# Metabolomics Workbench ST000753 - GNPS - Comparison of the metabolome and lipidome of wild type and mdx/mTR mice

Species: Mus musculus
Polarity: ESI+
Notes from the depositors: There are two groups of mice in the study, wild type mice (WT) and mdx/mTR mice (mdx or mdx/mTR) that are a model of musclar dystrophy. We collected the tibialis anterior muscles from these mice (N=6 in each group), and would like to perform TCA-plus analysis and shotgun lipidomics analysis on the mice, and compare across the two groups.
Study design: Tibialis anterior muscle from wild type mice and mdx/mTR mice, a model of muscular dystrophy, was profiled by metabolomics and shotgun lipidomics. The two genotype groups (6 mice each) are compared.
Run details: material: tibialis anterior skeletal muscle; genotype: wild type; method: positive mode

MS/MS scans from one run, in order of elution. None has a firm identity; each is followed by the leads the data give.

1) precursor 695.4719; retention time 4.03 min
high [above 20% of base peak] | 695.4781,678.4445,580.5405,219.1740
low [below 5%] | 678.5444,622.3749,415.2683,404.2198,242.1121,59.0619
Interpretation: Ion formula probably C40H63N4O6+.

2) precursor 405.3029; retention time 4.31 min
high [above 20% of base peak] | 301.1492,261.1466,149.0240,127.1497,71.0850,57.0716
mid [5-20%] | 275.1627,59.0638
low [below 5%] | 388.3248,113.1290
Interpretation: Small ions: 71.0850 C5H11+. Tentative formulas, best first: C25H41O4+, score 0.20. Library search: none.

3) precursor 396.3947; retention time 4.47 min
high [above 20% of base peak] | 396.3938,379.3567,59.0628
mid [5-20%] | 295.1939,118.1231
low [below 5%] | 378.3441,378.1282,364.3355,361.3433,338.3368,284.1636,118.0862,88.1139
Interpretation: Small ions: 118.1231 C6H16NO+, 118.0862 C5H12NO2+. Formula: undetermined. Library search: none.

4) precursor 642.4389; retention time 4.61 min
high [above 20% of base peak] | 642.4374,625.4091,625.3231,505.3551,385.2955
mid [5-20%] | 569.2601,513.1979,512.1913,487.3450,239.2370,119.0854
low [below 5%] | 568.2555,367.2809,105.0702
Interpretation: Precursor loses NH3 to 625.4091. Small ions: 119.0854 C9H11+. Formula: undetermined. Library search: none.

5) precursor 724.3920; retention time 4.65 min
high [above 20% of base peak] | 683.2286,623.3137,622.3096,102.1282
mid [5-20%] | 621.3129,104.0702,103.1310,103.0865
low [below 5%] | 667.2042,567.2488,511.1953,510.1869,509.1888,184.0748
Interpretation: Small ions: 104.0702 C4H10NO2+, 103.0865 C4H11N2O+, 102.1282 C6H16N+. Formula: undetermined. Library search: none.

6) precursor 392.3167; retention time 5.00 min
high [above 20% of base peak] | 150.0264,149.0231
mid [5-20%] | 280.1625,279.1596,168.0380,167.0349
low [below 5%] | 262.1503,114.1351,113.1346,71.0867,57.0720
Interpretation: Ion formula probably C24H42NO3+. This spectrum alone may not be enough to confirm it. Confidence 0.79.
Peak formulas, by exact mass: 149.0231: C8H5O3+

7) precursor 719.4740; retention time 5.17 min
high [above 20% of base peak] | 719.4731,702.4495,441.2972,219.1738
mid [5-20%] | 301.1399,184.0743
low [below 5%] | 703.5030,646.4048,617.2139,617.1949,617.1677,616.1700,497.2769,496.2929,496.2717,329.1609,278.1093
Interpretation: Tentative formulas, best first: C42H63N4O6+, score 0.15. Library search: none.

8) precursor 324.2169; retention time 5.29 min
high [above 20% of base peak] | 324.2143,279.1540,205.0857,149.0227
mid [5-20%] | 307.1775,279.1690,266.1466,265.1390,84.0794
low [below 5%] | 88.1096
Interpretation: Ion formula probably C18H30NO4+. This spectrum alone may not be enough to confirm it.

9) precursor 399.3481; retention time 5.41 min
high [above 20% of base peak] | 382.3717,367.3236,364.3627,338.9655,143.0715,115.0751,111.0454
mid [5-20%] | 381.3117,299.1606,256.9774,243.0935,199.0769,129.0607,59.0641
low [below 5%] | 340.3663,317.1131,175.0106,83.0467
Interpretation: Ion C24H47O4+, likely [M+H]+ of C24H46O4; structure open.

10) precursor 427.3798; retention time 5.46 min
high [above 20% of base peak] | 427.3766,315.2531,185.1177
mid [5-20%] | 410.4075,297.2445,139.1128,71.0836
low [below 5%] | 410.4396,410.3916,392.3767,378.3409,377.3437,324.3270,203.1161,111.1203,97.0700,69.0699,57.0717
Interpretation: Ion C26H51O4+, likely [M+H]+ of C26H50O4; structure open. A better scan would help confirm this. Confidence 0.92.
Candidates for C26H50O4 [M+H]+, with the chance of each: bis (2ethylhexyl) sebacate, CCCCC(CC)COC(=O)CCCCCCCCC(=O)OCC(CC)CCCC: 0.06 | Dioctyl sebacate, CCCCCCCCOC(=O)CCCCCCCCC(=O)OCCCCCCCC: 0.05 | other: 0.89
Peak formulas, by exact mass: 427.3766: C26H51O4+ precursor | 315.2531: C18H35O4+ | 185.1177: C10H17O3+

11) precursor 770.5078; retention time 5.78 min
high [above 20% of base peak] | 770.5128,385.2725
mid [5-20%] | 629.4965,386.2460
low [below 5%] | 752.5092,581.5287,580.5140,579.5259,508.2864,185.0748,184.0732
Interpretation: Ion formula probably C45H73NO7P+. Confidence 0.79.
Peak formulas, by exact mass: 770.5128: C45H73NO7P+ precursor | 581.5287: C40H69O2+ | 184.0732: C5H15NO4P+

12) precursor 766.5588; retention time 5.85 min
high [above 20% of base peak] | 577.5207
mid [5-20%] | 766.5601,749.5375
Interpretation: Ion formula probably C40H81NO10P+.
Peak formulas, by exact mass: 766.5601: C40H81NO10P+ precursor | 577.5207: C37H69O4+

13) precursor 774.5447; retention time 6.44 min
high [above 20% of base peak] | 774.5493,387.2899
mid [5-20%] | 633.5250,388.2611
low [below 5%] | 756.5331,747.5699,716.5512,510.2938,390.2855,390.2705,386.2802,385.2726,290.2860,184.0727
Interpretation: Precursor loses C2H8NO4P to 633.5250. Formula: undetermined. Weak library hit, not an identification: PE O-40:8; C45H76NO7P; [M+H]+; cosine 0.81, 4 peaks. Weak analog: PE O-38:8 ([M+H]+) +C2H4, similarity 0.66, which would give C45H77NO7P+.

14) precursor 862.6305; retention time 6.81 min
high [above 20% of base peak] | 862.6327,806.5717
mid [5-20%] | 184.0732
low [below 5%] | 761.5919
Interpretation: Ion formula probably C50H89NO8P+. Class: Glycerophospholipids. Confidence 0.68.
Peak formulas, by exact mass: 862.6327: C50H89NO8P+ precursor | 806.5717: C46H81NO8P+ loss of C4H8 | 184.0732: C5H15NO4P+

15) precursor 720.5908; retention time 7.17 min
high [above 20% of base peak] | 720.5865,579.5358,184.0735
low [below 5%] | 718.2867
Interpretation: Ion formula probably C40H83NO7P+. Confidence 0.74.
Peak formulas, by exact mass: 720.5865: C40H83NO7P+ precursor | 579.5358: C37H71O4+ | 184.0735: C5H15NO4P+
